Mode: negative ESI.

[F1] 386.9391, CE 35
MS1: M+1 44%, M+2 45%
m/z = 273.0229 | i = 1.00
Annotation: Reads as inorganic or metal-containing ion. A better scan would help confirm this. Retention time: 9.8 min.

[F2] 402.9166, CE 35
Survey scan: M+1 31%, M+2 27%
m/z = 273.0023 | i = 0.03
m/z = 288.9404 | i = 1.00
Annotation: Reads as inorganic or metal-containing ion. A better scan would help confirm this. Retention time: 9.8 min.

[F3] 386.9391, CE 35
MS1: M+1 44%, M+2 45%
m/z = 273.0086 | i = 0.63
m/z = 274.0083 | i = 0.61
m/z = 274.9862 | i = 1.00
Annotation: Reads as inorganic or metal-containing ion. A better scan would help confirm this. Retention time: 9.8 min.

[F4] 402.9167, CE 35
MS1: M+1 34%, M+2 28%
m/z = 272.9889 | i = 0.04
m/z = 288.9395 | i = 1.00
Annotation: Reads as inorganic or metal-containing ion. A better scan would help confirm this. Retention time: 9.9 min.

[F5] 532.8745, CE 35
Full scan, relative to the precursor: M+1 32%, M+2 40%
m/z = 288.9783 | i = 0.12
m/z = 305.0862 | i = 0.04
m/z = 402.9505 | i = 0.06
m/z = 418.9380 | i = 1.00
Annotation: Reads as inorganic or metal-containing ion. Retention time: 9.9 min.

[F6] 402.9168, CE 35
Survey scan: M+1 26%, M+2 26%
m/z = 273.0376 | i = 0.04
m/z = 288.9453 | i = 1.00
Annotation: Reads as inorganic or metal-containing ion. A better scan would help confirm this. Retention time: 10.0 min.

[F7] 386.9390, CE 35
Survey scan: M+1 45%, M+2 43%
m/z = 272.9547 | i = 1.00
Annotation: Reads as inorganic or metal-containing ion. A better scan would help confirm this. Retention time: 10.0 min.

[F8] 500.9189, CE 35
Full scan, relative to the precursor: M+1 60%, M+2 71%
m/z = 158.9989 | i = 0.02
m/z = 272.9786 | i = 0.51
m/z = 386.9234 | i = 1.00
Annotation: Reads as inorganic or metal-containing ion. A better scan would help confirm this. Retention time: 10.0 min.

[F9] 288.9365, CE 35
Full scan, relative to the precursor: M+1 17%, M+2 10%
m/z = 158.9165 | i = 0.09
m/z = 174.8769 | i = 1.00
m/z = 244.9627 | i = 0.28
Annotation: Reads as inorganic or metal-containing ion. Retention time: 10.1 min.

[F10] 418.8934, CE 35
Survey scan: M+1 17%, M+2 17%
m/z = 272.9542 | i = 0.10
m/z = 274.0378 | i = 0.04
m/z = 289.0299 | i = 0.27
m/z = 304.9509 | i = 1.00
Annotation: Reads as inorganic or metal-containing ion. Retention time: 10.1 min.

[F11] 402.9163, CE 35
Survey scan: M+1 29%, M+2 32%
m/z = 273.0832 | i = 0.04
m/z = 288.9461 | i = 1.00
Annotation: Reads as inorganic or metal-containing ion. A better scan would help confirm this. Retention time: 10.3 min.

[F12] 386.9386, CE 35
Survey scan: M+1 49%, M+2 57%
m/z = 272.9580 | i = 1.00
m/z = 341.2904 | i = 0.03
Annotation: Reads as inorganic or metal-containing ion. A better scan would help confirm this. Retention time: 10.3 min.

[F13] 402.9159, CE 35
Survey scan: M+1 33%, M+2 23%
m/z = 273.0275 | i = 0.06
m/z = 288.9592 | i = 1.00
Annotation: Reads as inorganic or metal-containing ion. A better scan would help confirm this. Retention time: 10.4 min.

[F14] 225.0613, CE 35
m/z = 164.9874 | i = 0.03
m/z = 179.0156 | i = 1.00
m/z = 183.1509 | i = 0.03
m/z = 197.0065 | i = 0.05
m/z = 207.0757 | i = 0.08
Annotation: Best ion formula, uncertain: C7H13O8-. Much of the strong signal is not assigned to this ion. Retention time: 10.5 min.

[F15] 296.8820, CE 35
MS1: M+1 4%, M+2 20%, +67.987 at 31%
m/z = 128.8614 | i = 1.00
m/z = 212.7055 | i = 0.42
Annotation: Reads as inorganic or metal-containing ion. A better scan would help confirm this. Retention time: 10.6 min.

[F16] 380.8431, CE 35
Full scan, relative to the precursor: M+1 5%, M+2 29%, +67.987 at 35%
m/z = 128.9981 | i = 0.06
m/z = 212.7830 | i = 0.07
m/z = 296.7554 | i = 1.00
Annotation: Reads as inorganic or metal-containing ion. A better scan would help confirm this. Retention time: 10.6 min.

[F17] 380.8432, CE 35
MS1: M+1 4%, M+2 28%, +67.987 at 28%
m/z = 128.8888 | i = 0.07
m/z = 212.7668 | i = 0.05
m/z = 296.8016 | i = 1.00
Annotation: Reads as inorganic or metal-containing ion. A better scan would help confirm this. Retention time: 10.7 min.

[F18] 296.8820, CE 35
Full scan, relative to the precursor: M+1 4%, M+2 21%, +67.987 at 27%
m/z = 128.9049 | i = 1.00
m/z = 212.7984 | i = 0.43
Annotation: Reads as inorganic or metal-containing ion. Retention time: 10.7 min.

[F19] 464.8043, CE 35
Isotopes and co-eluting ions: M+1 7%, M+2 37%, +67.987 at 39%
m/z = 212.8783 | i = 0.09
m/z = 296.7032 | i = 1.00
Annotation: Reads as inorganic or metal-containing ion. Retention time: 10.7 min.

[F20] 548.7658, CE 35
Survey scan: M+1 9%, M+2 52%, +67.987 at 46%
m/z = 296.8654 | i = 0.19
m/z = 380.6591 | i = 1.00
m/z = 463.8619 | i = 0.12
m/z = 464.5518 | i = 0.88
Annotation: Reads as inorganic or metal-containing ion. Retention time: 10.7 min.

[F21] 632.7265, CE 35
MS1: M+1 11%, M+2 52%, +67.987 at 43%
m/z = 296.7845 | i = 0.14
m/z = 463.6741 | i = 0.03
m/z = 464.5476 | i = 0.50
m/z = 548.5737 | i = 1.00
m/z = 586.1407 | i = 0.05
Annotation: Reads as inorganic or metal-containing ion. Retention time: 10.7 min.

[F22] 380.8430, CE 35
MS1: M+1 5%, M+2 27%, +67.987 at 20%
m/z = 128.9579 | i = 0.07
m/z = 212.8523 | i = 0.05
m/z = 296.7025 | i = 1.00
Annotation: Reads as inorganic or metal-containing ion. A better scan would help confirm this. Retention time: 10.7 min.

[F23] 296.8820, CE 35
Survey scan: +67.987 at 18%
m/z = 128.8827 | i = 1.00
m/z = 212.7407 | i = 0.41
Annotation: Reads as inorganic or metal-containing ion. A better scan would help confirm this. Retention time: 10.8 min.

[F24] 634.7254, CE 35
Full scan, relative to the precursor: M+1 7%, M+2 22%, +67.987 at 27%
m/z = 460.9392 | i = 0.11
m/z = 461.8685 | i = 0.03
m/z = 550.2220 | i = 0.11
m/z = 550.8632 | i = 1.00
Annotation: Reads as inorganic or metal-containing ion. Retention time: 10.8 min.

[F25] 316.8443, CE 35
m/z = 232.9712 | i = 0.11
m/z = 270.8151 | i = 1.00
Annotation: Reads as inorganic or metal-containing ion. A better scan would help confirm this. Retention time: 10.9 min.

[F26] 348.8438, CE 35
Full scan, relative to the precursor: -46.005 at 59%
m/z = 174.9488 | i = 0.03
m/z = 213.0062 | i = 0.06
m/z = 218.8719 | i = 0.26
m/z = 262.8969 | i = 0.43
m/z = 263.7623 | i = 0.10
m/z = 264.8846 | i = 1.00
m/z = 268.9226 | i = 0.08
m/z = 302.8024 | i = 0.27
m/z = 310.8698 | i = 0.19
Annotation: Reads as inorganic or metal-containing ion. Retention time: 10.9 min.

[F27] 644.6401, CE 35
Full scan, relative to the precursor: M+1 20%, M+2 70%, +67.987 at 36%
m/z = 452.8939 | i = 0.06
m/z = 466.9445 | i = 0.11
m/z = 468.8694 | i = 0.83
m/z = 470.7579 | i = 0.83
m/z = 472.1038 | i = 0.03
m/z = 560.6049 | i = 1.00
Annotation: Reads as inorganic or metal-containing ion. Retention time: 10.9 min.

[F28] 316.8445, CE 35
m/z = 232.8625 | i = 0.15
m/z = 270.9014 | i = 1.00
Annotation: Reads as inorganic or metal-containing ion. A better scan would help confirm this. Retention time: 10.9 min.

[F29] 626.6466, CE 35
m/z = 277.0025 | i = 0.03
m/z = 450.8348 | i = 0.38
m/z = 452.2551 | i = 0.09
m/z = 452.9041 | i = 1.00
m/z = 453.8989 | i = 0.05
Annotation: Reads as inorganic or metal-containing ion. Retention time: 10.9 min.

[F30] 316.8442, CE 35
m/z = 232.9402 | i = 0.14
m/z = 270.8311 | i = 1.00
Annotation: Reads as inorganic or metal-containing ion. Retention time: 11.0 min.

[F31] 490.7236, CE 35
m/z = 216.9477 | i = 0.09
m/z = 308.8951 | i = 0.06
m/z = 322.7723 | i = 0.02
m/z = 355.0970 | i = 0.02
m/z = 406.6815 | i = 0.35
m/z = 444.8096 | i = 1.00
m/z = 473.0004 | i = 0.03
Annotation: Reads as inorganic or metal-containing ion. Retention time: 11.0 min.

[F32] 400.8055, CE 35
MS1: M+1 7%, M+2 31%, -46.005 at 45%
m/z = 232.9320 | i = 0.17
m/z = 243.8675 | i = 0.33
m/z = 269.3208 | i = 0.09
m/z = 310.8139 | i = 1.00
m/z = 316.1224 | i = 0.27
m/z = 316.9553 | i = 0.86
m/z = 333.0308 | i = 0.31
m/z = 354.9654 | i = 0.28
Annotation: Reads as inorganic or metal-containing ion. Retention time: 11.0 min.

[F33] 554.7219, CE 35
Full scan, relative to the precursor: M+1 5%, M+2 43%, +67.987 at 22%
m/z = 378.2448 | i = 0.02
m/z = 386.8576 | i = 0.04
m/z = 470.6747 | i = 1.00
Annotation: Reads as inorganic or metal-containing ion. Retention time: 11.0 min.

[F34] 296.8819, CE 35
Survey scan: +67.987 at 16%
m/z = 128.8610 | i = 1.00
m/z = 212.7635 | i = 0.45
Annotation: Reads as inorganic or metal-containing ion. A better scan would help confirm this. Retention time: 11.1 min.

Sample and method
Listed for the study as a whole: Petroselinum crispum, blank sample
Instrument: LTQ-FT (Thermo Fisher Scientific)
Sample metadata: treatment: cultivation shelf grown; cultivar: Paramount; tissue: shoot; organism: Petroselinum crispum
Data set: LC-MS analysis of parsley
Accession: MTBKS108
